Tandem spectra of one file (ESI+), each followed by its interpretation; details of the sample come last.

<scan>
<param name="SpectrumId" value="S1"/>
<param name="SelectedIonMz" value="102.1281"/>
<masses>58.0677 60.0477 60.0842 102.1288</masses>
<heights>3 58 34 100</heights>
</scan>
Ion formula probably C6H16N+. RT 7.6 min.

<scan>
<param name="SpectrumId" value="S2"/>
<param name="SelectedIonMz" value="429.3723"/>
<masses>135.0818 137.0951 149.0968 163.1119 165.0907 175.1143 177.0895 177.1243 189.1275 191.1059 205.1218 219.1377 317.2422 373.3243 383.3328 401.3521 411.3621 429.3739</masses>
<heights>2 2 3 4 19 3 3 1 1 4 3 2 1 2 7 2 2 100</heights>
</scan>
Ion formula C29H49O2+; adduct and structure open. Likely class: Prenol lipids. This scan alone may not settle the call. RT 7.6 min.
Fragment ions: 429.3739 C29H49O2+ precursor; 411.3621 C29H47O+ (H2O lost); 383.3328 C27H43O+ (C2H6O lost); 219.1377 C14H19O2+; 205.1218 C13H17O2+; 191.1059 C12H15O2+; 189.1275 C13H17O+; 165.0907 C10H13O2+; 163.1119 C11H15O+; 149.0968 C10H13O+

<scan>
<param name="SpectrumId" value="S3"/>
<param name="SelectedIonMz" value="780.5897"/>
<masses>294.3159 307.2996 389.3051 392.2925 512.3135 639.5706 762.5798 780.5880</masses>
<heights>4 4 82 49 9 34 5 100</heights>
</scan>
Tentatively the lipid PE O-40:5 (C45H82NO7P, [M+H]+). RT 7.7 min.
Fragment ions: 780.5880 C45H83NO7P+ precursor; 762.5798 C45H81NO6P+ (H2O lost); 639.5706 C43H75O3+; 512.3135 C27H47NO6P+; 392.2925 C20H43NO4P+; 389.3051 C25H41O3+; 307.2996 C21H39O+; 294.3159 C20H40N+

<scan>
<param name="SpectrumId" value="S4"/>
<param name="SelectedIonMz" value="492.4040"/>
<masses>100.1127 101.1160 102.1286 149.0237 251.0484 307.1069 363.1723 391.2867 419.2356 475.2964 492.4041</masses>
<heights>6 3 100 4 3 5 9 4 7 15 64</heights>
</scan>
Ion formula probably C30H54NO4+. The call may need more than this one scan. RT 7.7 min.

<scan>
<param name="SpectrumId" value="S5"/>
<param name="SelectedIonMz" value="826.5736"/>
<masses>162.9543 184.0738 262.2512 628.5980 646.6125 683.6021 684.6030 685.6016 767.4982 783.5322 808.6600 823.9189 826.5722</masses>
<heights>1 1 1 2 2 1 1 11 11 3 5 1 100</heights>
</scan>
Tentatively the lipid PE O-42:7 (C47H82NO7P, [M+Na]+). Another ion of the same compound would help confirm this. RT 7.8 min.
Fragment ions: 826.5722 C47H82NNaO7P+ precursor; 783.5322 C45H77NaO7P+ (C2H5N lost); 767.4982 C44H73NaO7P+ (C3H9N lost); 683.6021 C45H79O4+; 646.6125 C42H80NO3+; 262.2512 C16H33NNa+

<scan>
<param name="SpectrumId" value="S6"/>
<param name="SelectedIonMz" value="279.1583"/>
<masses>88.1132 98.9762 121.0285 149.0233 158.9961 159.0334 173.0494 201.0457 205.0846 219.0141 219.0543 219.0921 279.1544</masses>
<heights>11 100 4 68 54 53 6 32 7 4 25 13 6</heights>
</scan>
Ion formula probably C16H23O4+. May be an in-source fragment. Much of the strong signal is not assigned to this ion. RT 7.9 min.

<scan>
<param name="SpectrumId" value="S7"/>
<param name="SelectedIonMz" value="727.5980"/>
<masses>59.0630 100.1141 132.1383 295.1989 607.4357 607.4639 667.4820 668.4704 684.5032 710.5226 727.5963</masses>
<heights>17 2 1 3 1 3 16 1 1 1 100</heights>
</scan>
Ion formula probably C45H79N2O5+. Another ion of the same compound would help confirm this. RT 7.9 min.

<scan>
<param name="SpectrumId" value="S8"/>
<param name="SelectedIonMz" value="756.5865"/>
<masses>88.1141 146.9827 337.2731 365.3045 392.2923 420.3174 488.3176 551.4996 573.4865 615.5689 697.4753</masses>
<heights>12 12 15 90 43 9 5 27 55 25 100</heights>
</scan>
Ion formula probably C43H83NO7P+. Likely class: Glycerophospholipids. RT 7.9 min.
Fragment ions: 615.5689 C41H75O3+; 573.4865 C37H65O4+; 392.2923 C20H43NO4P+; 365.3045 C23H41O3+; 337.2731 C21H37O3+

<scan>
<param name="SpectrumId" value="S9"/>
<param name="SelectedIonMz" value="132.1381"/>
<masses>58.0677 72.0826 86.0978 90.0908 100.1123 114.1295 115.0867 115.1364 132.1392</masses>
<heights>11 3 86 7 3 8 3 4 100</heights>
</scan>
Ion formula C7H18NO+; adduct and structure open. This scan alone may not settle the call. RT 7.9 min.

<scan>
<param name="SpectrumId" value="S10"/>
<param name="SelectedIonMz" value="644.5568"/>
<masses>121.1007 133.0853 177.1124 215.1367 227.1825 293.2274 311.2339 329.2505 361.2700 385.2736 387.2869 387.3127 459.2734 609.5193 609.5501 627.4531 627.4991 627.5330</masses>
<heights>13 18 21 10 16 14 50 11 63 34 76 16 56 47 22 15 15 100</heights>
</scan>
Ion formula probably C41H74NO4+. This scan alone may not settle the call. RT 8.0 min.

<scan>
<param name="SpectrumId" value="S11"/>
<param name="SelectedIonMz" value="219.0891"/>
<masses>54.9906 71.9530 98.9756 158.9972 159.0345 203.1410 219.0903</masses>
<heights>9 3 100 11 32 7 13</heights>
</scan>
Likely metal adduct ion. RT 8.0 min.

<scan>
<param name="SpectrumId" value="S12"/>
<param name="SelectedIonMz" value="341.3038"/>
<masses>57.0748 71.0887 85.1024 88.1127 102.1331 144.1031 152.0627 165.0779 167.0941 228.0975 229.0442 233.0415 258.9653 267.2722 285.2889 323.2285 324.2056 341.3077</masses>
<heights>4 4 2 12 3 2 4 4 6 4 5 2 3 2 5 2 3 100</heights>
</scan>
Small ions: 88.1127 C5H14N+, 85.1024 C6H13+. RT 8.0 min.

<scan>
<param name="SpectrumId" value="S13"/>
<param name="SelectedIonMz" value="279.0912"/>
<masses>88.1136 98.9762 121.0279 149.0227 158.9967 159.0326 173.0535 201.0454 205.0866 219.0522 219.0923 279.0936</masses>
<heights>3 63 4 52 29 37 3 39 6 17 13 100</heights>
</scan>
Likely metal adduct ion. RT 8.0 min.

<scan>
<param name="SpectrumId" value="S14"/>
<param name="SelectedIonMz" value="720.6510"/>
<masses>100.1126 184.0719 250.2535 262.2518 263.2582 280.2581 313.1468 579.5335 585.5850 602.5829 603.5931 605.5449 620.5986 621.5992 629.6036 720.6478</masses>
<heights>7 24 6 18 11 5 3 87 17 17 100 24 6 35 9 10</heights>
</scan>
Ion formula probably C45H86NO5+. RT 8.1 min.
Fragment ions: 720.6478 C45H86NO5+ precursor; 621.5992 C44H77O+ (CH9NO4 lost); 620.5986 C40H78NO3+; 602.5829 C44H74+•; 579.5335 C37H71O4+; 262.2518 C18H32N+; 250.2535 C17H32N+; 100.1126 C6H14N+
Chance of each structure for C45H85NO5 [M+H]+: 24% CCCCCCCCC=CCCCCCCCC(=O)OCC(COCCN(CC)CC)OC(=O)CCCCCCCC=CCCCCCCCC; 76% not listed

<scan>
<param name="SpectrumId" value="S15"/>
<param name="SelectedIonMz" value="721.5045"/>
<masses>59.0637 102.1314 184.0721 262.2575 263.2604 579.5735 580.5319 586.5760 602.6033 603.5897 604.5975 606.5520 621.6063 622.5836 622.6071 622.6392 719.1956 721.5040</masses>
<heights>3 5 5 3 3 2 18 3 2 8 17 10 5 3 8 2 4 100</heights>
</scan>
Ion formula probably C44H70N2O4P+. Another ion of the same compound would help confirm this. RT 8.1 min.

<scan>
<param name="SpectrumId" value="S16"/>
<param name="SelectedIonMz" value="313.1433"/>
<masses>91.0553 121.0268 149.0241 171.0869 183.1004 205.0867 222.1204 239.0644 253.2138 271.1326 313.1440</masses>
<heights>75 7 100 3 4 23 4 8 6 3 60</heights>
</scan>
[M+H]+ of C19H20O4; probably Benzyl butyl phthalate, CCCCOC(=O)c1ccccc1C(=O)OCc1ccccc1 or a near isomer. Likely class: Benzene and substituted derivatives. RT 8.1 min.
Fragment ions: 313.1440 C19H21O4+ precursor; 205.0867 C12H13O3+; 149.0241 C8H5O3+; 91.0553 C7H7+
Chance of each structure for C19H20O4 [M+H]+: 45% Benzyl butyl phthalate, CCCCOC(=O)c1ccccc1C(=O)OCc1ccccc1; 55% not listed

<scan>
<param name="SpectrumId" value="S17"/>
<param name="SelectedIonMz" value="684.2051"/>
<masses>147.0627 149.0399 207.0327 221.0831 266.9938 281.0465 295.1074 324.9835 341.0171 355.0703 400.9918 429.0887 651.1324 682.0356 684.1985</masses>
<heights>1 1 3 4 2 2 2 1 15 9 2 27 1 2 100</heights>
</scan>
Likely siloxane background ion. RT 8.1 min.

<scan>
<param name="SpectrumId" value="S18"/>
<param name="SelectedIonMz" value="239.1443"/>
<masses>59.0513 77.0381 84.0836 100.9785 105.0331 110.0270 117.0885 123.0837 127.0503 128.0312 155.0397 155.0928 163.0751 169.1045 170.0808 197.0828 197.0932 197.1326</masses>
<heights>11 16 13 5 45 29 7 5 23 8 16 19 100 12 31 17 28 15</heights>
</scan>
Small ions: 77.0381 C6H5+. RT 8.2 min.

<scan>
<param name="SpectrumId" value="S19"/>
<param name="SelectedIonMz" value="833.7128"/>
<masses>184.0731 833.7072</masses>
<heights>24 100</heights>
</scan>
Ion formula probably C47H98N2O7P+. RT 8.2 min.
Fragment ions: 833.7072 C47H98N2O7P+ precursor; 184.0731 C5H15NO4P+

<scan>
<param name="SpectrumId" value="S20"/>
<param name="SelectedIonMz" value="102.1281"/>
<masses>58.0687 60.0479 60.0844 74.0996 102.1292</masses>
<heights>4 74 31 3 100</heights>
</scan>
Ion formula probably C6H16N+. Much of the strong signal is not assigned to this ion. RT 8.2 min.

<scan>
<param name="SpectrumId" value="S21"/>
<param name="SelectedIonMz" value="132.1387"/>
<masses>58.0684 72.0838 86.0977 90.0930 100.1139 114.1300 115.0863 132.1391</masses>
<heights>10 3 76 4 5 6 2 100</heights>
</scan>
Ion formula probably C7H18NO+. This scan alone may not settle the call. RT 8.4 min.

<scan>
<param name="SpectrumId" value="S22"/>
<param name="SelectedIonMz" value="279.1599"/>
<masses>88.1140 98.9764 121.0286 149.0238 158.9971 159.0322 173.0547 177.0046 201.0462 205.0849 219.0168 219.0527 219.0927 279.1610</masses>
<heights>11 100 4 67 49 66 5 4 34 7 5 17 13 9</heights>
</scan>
Ion formula probably C16H23O4+. May be an in-source fragment. Much of the strong signal is not assigned to this ion. RT 8.4 min.

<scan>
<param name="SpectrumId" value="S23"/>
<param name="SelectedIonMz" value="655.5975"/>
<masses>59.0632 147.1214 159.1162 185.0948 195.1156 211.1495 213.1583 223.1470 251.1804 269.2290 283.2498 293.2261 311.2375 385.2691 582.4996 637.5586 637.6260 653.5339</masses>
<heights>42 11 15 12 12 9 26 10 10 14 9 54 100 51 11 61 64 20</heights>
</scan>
Ion formula probably C39H79N2O5+. Another ion of the same compound would help confirm this. RT 8.4 min.

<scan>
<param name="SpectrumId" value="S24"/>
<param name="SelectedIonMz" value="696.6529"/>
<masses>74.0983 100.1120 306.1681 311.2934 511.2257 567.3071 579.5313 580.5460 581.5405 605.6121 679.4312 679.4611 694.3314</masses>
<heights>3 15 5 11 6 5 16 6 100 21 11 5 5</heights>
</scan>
Ion formula probably C43H86NO5+. RT 8.4 min.
Fragment ions: 580.5460 C40H70NO+; 311.2934 C20H39O2+; 100.1120 C6H14N+

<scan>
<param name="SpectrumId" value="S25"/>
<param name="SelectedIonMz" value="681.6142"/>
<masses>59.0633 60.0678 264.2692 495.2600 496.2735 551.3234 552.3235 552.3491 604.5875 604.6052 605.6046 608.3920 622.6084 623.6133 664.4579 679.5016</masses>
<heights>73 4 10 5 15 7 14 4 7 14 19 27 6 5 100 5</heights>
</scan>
Ion formula C41H81N2O5+; adduct and structure open. Another ion of the same compound would help confirm this. RT 8.4 min.

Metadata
Species: Mus musculus
Sample metadata: material: retina; health: diabetic; genotype: db/db; enos background: +/+
Study: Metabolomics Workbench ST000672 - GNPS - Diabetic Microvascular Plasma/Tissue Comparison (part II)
